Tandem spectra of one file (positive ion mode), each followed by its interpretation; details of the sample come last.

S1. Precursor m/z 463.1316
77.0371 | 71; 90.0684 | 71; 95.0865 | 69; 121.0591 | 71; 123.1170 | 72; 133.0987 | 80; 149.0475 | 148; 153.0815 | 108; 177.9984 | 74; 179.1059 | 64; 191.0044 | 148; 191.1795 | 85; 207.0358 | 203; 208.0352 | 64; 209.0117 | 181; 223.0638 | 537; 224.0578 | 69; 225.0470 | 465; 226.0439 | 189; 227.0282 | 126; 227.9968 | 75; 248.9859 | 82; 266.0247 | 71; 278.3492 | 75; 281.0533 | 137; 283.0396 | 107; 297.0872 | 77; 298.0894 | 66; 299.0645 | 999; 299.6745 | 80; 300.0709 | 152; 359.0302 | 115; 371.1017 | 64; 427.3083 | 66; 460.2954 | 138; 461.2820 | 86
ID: Fragments with one fitting formula: 123.1170 C9H15+, 95.0865 C7H11+. Formula: undetermined. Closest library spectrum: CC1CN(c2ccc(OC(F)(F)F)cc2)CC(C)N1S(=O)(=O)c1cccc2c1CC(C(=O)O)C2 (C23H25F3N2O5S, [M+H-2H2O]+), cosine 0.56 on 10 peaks; too weak to name it. Observed at 6.5 min.

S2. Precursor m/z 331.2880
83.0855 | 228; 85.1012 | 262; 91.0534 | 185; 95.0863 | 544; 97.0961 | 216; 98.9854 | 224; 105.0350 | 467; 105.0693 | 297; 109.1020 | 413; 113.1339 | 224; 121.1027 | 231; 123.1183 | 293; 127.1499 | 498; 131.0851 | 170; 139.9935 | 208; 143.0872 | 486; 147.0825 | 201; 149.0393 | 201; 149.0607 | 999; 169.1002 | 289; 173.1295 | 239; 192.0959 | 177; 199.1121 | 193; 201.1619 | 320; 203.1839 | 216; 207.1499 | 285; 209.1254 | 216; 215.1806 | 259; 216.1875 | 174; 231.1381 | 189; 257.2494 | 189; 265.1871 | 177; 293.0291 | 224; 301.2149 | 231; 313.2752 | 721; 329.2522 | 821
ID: Fragments with one fitting formula: 109.1020 C8H13+, 95.0863 C7H11+, 85.1012 C6H13+, 83.0855 C6H11+. Formula: undetermined. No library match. Observed at 6.7 min.

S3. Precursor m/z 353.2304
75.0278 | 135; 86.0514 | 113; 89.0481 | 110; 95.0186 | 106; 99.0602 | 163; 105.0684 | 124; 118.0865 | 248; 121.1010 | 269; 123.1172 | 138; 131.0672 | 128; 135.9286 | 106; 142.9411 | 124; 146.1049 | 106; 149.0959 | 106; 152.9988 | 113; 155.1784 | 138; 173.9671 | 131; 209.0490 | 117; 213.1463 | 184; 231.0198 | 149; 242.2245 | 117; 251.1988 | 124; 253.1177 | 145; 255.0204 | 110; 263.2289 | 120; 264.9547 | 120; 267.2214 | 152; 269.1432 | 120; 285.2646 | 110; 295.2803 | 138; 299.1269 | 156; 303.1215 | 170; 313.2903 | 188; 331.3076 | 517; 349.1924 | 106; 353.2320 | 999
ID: Fragments with one fitting formula: 123.1172 C9H15+, 118.0865 C5H12NO2+. Formula: undetermined. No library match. Observed at 6.9 min.

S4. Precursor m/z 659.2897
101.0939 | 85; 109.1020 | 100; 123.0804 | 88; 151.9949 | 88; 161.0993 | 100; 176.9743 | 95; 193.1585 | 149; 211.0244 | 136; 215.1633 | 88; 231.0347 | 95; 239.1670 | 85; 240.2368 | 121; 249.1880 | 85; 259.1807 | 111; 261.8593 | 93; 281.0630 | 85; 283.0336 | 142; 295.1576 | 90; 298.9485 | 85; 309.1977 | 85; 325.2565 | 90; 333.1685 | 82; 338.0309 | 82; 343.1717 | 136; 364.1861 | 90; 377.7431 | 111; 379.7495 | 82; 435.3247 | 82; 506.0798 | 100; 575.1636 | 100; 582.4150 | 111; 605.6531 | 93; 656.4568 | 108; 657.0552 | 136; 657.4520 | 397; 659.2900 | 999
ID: Tentative composition C33H50NaO8P2+. Another ion of the same compound would help confirm this. Observed at 7.1 min.

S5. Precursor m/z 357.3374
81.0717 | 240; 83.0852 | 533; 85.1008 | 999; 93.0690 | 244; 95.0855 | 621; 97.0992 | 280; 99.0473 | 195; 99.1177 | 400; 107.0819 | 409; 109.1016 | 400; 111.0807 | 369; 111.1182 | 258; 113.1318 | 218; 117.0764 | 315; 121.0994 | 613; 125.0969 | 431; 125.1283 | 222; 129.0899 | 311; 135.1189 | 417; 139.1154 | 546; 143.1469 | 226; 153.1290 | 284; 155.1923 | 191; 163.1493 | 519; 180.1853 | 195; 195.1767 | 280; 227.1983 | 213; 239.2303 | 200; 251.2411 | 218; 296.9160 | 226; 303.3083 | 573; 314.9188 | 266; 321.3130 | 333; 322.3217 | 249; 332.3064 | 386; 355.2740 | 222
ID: Tentative composition C22H45O3+. Some main peaks are unassigned, so the spectrum may be mixed. Observed at 7.2 min.

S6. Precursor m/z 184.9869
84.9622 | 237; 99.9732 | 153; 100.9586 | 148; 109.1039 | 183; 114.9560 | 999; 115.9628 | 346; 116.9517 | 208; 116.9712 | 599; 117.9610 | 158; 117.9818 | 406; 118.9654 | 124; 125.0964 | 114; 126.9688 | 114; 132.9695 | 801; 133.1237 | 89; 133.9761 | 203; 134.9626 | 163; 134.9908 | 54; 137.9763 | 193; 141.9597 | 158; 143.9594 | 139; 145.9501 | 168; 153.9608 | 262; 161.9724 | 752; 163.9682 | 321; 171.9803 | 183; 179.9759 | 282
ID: Likely inorganic or metal-containing ion. Confidence 0.80. Observed at 7.3 min.

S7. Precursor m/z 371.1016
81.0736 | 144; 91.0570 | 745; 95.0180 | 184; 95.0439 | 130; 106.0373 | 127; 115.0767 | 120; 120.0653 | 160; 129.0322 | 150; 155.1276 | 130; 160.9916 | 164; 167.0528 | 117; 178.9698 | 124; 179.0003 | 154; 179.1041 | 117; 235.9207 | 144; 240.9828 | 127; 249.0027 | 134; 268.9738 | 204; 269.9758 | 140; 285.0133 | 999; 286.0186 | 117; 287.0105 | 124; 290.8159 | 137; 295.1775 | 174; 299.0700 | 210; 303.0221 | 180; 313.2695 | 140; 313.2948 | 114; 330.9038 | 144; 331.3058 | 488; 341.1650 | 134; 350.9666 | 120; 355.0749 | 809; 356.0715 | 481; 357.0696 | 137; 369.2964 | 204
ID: Likely siloxane background ion. This scan alone may not settle the call. Confidence 0.91. Observed at 7.3 min.

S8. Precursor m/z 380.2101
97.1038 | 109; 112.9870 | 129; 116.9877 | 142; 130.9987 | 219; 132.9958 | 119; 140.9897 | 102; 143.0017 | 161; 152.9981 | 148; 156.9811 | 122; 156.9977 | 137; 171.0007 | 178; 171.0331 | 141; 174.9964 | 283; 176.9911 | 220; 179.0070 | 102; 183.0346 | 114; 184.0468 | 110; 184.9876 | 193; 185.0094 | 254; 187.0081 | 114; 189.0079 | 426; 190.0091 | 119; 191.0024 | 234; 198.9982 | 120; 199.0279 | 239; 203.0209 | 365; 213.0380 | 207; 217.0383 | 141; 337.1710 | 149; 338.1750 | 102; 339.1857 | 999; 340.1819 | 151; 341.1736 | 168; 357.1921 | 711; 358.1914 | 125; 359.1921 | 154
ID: Likely metal adduct ion. Confidence 0.67. Observed at 7.3 min.

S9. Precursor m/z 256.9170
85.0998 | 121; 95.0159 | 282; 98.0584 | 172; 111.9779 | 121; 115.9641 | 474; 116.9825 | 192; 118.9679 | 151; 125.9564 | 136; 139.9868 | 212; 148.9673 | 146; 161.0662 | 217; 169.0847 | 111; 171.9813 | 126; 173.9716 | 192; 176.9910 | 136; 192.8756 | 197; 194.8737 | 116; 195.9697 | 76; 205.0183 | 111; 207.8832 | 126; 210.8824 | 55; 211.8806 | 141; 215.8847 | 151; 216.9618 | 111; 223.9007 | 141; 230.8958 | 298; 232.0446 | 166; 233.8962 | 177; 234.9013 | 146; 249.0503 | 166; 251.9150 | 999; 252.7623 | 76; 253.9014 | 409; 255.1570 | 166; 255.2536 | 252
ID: Likely inorganic or metal-containing ion. Confidence 0.65. Observed at 7.6 min.

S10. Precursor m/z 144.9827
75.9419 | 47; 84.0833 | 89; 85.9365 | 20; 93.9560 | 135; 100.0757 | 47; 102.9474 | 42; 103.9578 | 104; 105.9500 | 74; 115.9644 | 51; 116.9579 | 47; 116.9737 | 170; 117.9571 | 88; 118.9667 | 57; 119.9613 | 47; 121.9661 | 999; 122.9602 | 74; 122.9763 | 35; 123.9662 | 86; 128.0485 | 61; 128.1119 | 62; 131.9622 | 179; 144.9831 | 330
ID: Likely inorganic or metal-containing ion. Confidence 0.65. Observed at 7.8 min.

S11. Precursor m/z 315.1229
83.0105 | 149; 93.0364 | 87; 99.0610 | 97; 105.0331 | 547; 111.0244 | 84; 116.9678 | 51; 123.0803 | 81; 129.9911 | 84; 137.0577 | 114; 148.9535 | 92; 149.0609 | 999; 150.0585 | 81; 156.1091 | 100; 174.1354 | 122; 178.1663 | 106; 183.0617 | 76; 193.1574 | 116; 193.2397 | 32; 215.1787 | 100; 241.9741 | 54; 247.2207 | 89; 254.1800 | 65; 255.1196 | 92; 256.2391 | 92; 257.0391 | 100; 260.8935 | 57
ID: [M+H]+ of C18H18O5, probably Diethylene glycol dibenzoate, O=C(OCCOCCOC(=O)c1ccccc1)c1ccccc1. This scan alone may not settle the call. Confidence 0.71. Observed at 7.9 min.
Annotated peaks: m/z 105.0331 C7H5O+ benzoyl; m/z 123.0803 C8H11O+; m/z 149.0609 C9H9O2+ (*CCOC(=O)c1ccccc1)
Possible structures for C18H18O5 [M+H]+ (probability): Diethylene glycol dibenzoate, O=C(OCCOCCOC(=O)c1ccccc1)c1ccccc1 (0.71); something else (0.29)

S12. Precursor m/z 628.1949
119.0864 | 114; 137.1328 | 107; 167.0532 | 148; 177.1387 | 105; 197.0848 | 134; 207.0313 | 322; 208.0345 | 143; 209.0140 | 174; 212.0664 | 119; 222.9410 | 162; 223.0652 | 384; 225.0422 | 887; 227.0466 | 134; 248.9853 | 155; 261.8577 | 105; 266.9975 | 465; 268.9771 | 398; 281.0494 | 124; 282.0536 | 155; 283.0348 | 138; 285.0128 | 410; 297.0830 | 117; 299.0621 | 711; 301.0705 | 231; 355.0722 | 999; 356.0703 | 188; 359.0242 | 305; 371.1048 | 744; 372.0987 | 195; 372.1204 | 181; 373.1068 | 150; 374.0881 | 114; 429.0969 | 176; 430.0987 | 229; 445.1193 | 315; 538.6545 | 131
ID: Fragments with one fitting formula: 137.1328 C10H17+, 119.0864 C9H11+. Formula: undetermined. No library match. Observed at 7.9 min.

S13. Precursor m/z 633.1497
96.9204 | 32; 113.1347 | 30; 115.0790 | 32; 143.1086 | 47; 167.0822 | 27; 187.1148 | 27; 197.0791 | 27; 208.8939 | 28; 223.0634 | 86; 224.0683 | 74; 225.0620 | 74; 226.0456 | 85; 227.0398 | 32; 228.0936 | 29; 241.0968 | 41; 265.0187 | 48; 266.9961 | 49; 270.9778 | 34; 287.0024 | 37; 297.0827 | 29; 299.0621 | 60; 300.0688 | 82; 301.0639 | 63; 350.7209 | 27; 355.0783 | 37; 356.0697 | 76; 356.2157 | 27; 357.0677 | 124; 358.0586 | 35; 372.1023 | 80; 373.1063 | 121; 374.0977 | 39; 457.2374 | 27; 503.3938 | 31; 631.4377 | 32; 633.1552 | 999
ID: Fragments with one fitting formula: 167.0822 C8H11N2O2+. Formula: undetermined. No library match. Observed at 7.9 min.

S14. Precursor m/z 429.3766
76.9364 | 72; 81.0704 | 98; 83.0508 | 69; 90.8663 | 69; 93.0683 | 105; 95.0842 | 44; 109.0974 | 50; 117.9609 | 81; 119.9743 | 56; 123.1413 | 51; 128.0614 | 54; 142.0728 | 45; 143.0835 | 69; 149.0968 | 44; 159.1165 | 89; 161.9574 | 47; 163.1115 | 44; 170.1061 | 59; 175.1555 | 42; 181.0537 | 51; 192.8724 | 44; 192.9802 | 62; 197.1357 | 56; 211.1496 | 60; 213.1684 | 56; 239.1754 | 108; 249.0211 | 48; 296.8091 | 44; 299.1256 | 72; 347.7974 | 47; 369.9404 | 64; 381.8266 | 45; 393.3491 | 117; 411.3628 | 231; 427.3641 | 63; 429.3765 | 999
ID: Tentative composition C29H49O2+. This scan alone may not settle the call. Observed at 8.3 min.

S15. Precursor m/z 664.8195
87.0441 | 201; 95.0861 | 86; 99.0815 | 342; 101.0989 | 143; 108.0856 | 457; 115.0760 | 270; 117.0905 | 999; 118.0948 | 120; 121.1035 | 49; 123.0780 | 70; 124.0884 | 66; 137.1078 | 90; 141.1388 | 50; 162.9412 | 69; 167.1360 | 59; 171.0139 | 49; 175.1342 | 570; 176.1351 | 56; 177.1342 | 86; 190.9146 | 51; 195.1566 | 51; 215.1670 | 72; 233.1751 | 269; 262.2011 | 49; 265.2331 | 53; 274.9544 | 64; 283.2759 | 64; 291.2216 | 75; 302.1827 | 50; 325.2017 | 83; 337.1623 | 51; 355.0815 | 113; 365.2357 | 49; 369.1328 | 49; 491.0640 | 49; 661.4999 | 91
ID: Fragments with one fitting formula: 141.1388 C8H17N2+, 137.1078 C8H13N2+, 115.0760 C6H11O2+, 95.0861 C7H11+, 87.0441 C4H7O2+. Formula: undetermined. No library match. Observed at 8.4 min.

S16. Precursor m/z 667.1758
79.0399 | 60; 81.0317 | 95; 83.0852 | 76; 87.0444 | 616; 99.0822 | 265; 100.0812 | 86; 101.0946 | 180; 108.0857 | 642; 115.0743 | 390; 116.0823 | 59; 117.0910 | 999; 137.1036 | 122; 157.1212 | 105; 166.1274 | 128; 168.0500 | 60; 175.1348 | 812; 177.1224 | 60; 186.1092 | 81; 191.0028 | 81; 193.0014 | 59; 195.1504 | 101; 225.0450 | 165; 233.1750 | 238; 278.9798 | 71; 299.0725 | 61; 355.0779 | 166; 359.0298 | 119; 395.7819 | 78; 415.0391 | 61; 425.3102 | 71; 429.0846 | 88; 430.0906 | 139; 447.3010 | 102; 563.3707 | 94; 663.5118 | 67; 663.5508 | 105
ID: Likely siloxane background ion. This scan alone may not settle the call. Confidence 0.92. Observed at 8.5 min.

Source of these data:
Sample origin: Homo sapiens
MS platform: maXis
Study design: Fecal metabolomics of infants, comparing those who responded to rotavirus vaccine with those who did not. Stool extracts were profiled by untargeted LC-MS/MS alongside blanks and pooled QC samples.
Extract: 90% ethanol
Clinical group: rotavirus vaccine responder
Cesarean delivery: No
Treatment: antibiotic use: Never
Material: stool
Dataset: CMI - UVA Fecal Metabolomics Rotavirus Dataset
Tags: CMI, GNPS, Fecal, Metabolomics
